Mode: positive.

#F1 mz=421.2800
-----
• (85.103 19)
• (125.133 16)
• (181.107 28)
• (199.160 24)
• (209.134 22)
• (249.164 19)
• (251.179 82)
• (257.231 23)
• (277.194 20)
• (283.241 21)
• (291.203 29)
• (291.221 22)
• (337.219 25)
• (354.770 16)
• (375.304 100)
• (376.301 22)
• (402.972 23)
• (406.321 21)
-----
Unassigned. Eluted at 8.2 min.

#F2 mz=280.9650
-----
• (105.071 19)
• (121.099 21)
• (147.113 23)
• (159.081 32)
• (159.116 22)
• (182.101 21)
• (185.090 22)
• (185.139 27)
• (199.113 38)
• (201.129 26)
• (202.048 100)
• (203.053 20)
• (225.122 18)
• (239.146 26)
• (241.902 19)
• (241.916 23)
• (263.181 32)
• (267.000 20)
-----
Unknown. Eluted at 8.2 min.

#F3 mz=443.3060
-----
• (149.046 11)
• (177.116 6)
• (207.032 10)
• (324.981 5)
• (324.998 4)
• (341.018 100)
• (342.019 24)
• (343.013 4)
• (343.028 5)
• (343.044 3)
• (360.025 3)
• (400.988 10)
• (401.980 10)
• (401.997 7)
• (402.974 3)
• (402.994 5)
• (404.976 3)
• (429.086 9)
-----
Reads as siloxane background ion. Confidence 0.95. Eluted at 8.2 min.

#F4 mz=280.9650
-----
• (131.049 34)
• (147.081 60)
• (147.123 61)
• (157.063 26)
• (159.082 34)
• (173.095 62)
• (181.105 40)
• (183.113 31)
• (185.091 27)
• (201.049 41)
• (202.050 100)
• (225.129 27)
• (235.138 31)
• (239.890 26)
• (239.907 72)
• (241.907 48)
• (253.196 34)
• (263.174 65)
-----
No annotation. Eluted at 8.2 min.

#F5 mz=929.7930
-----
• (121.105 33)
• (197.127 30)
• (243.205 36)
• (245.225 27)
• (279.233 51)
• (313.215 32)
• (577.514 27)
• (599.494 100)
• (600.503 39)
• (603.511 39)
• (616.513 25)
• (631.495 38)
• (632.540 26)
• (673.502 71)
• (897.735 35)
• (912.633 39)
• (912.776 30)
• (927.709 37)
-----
Not annotated. Eluted at 8.2 min.

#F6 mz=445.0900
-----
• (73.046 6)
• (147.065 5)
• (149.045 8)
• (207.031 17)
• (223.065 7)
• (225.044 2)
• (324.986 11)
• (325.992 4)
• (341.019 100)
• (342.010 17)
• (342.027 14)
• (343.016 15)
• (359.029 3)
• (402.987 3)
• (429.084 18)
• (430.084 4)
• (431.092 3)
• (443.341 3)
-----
Reads as siloxane background ion. Confidence 0.95. Eluted at 8.2 min.

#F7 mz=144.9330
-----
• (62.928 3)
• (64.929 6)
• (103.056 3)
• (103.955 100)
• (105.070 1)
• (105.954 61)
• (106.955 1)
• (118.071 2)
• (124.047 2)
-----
Reads as inorganic or metal-containing ion. Confidence 0.80. Eluted at 8.2 min.

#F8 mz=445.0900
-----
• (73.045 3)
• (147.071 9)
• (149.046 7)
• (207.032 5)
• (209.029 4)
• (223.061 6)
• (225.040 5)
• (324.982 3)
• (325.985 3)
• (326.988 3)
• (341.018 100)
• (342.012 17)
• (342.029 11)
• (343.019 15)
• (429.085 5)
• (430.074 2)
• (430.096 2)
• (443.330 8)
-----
Reads as siloxane background ion. Confidence 0.95. Eluted at 8.2 min.

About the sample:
Acquired on: Xevo TQ MS
Run type: blank
Data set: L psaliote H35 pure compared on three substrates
